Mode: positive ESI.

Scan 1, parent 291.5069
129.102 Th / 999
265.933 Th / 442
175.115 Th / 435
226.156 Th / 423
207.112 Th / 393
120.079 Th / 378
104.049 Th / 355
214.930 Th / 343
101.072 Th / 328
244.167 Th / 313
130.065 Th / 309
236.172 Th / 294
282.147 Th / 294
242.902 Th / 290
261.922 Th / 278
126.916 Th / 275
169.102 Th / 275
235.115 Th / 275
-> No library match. No formula scored well. Elutes at 157 s.

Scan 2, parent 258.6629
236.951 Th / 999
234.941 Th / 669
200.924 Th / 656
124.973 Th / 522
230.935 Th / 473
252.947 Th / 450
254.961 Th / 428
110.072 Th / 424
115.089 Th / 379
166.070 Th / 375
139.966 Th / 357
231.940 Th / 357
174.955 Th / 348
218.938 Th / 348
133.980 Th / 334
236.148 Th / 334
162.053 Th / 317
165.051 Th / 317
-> Likely inorganic or metal-containing ion. Elutes at 157 s.

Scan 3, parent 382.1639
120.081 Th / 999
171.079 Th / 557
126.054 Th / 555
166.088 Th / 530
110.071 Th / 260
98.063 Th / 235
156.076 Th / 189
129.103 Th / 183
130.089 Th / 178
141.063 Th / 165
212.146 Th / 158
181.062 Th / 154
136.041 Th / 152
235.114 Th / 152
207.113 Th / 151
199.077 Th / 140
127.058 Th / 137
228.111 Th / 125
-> Ion C17H24N3O7+, likely [M+H]+ of C17H23N3O7; structure open. Elutes at 158 s.
Peaks:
  110.071 C5H8N3+
  120.081 C8H10N+
  129.103 C6H13N2O+
  136.041 C7H6NO2+
  166.088 C9H12NO2+
  181.062 C8H9N2O3+
  199.077 C13H11O2+
  207.113 C11H15N2O2+
  228.111 C10H16N2O4+•
Candidates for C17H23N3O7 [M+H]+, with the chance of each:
  Glu-Ser-Phe, NC(CCC(=O)O)C(=O)NC(CO)C(=O)NC(Cc1ccccc1)C(=O)O, p=18%
  Ser-Glu-Phe, NC(CO)C(=O)NC(CCC(=O)O)C(=O)NC(Cc1ccccc1)C(=O)O, p=11%
  other, p=71%

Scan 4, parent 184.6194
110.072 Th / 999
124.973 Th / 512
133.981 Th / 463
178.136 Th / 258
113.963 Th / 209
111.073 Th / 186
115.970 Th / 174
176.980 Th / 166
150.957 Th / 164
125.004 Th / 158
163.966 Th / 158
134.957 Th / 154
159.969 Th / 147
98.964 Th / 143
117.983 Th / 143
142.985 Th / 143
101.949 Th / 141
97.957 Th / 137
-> Likely inorganic or metal-containing ion. Elutes at 159 s.

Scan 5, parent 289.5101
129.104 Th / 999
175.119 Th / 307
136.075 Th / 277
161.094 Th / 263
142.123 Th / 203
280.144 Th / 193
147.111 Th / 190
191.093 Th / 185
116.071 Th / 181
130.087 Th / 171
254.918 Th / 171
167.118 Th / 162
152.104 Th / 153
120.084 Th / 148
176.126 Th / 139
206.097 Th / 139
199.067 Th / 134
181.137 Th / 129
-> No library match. No formula scored well. Elutes at 165 s.

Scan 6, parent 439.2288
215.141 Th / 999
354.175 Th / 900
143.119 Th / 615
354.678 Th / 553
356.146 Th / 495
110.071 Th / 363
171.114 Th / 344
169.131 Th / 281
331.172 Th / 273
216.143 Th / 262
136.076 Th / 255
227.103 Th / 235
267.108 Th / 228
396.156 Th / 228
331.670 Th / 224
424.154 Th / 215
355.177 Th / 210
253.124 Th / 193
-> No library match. No formula scored well. Elutes at 170 s.

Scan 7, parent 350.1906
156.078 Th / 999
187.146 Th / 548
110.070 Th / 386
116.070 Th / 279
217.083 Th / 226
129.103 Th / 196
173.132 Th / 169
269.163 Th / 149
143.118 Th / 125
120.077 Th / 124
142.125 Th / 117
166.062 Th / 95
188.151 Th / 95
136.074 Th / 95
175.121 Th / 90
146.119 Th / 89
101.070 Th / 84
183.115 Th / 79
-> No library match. No formula scored well. Elutes at 173 s.

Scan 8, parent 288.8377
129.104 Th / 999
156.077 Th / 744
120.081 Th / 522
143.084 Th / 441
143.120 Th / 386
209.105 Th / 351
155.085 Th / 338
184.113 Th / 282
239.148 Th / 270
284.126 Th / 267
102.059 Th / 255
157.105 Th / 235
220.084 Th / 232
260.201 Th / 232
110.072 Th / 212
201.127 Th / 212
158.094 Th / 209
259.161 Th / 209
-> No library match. No formula scored well. Elutes at 173 s.

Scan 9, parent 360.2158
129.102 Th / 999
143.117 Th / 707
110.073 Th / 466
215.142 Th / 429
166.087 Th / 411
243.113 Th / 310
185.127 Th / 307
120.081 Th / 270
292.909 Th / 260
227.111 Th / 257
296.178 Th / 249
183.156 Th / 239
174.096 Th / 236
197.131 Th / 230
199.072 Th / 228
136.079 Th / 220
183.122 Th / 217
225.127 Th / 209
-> Ion formula probably C16H30N3O6+. The call may need more than this one scan. Elutes at 175 s.

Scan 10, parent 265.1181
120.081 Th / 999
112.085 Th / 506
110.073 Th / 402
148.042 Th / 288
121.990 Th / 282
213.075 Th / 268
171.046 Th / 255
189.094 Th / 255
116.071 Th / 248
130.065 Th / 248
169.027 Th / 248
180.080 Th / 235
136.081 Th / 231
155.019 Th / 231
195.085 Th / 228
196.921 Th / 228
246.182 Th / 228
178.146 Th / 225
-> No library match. No formula scored well. Elutes at 178 s.

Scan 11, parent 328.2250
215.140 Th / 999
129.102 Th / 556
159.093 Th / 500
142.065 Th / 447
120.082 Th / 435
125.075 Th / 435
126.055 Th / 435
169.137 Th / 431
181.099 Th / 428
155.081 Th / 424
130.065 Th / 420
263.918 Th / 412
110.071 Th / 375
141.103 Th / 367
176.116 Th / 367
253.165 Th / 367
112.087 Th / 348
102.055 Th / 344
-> Ion formula probably C16H30N3O4+. The call may need more than this one scan. Elutes at 180 s.

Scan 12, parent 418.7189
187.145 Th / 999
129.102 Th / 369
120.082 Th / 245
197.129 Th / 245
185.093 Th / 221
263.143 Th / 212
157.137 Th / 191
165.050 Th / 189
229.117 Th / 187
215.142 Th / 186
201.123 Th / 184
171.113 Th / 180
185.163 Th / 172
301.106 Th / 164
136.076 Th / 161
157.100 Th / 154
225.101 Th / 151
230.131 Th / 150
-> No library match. No formula scored well. Elutes at 184 s.

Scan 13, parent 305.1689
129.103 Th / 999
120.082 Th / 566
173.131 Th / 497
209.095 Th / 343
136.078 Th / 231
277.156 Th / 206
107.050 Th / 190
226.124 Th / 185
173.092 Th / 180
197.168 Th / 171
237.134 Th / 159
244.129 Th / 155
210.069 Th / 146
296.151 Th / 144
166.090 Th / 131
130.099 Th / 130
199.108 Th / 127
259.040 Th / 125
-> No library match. No formula scored well. Elutes at 184 s.

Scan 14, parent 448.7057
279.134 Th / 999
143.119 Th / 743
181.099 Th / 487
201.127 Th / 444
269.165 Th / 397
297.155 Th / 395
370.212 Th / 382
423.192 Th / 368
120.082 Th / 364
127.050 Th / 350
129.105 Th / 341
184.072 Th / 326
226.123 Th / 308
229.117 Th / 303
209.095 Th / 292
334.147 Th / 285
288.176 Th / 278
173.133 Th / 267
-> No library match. No formula scored well. Elutes at 189 s.

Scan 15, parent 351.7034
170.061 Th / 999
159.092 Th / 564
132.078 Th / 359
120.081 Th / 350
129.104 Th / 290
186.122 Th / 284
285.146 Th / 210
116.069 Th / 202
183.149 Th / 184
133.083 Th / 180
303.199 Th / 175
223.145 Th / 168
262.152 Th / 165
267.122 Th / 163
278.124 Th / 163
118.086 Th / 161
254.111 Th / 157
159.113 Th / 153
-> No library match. No formula scored well. Elutes at 190 s.

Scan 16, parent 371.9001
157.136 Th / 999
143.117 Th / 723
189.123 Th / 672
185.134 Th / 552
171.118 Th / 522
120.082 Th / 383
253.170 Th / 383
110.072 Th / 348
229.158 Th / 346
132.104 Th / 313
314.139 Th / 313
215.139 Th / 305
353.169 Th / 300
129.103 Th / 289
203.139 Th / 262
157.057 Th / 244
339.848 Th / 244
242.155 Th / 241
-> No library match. No formula scored well. Elutes at 196 s.

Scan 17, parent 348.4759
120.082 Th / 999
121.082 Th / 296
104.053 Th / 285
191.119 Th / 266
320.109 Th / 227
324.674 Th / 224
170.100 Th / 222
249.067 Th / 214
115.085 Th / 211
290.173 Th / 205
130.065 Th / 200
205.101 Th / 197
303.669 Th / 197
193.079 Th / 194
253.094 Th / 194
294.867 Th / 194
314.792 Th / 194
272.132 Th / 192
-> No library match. No formula scored well. Elutes at 203 s.

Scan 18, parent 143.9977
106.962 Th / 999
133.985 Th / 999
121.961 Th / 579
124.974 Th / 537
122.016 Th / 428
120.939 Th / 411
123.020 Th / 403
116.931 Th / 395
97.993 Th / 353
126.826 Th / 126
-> Likely inorganic or metal-containing ion. Elutes at 206 s.

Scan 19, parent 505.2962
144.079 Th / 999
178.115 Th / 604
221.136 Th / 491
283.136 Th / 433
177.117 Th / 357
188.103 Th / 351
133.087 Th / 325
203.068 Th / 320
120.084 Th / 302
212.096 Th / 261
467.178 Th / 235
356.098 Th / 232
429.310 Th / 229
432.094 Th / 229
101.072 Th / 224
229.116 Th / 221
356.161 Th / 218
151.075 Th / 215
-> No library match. No formula scored well. Elutes at 230 s.

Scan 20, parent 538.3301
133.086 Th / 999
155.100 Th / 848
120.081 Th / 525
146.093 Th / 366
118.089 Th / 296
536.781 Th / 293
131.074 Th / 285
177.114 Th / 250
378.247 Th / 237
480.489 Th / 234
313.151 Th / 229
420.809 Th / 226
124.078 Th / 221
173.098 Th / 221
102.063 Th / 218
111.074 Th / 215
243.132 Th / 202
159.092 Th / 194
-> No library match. No formula scored well. Elutes at 234 s.

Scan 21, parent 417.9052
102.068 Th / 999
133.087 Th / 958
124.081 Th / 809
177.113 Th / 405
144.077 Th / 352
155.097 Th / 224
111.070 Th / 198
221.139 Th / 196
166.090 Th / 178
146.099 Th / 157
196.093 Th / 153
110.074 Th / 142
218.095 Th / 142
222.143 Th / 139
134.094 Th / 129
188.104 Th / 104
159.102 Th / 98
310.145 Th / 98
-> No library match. No formula scored well. Elutes at 239 s.

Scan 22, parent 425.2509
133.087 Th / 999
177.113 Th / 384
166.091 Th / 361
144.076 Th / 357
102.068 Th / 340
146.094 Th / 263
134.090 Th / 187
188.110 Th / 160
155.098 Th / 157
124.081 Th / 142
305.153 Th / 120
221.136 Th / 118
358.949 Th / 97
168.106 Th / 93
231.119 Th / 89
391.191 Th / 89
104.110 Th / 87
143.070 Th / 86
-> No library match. No formula scored well. Elutes at 241 s.

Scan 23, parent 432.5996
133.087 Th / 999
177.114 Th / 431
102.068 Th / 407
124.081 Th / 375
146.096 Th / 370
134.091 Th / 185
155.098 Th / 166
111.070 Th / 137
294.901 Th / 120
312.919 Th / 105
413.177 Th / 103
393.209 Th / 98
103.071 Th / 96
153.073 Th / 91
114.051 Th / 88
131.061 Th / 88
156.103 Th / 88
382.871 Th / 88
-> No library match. No formula scored well. Elutes at 242 s.

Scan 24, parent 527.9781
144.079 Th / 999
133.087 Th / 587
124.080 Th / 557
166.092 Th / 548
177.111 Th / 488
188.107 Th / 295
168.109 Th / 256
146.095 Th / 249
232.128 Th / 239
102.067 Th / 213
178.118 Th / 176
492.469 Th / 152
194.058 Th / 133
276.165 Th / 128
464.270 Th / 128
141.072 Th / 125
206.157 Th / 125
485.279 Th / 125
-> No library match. No formula scored well. Elutes at 252 s.

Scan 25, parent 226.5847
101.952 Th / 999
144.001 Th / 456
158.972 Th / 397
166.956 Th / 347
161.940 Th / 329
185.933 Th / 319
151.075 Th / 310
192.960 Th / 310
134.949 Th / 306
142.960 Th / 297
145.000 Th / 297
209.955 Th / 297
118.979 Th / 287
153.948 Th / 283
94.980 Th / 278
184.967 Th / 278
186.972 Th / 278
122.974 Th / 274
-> Likely inorganic or metal-containing ion. Elutes at 270 s.

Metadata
Organism: Homo sapiens
MS platform: maXis
Preparation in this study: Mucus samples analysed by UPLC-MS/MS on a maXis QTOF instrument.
Run details: material: sinus mucus
Dataset: CF sinusitis samples
Accession: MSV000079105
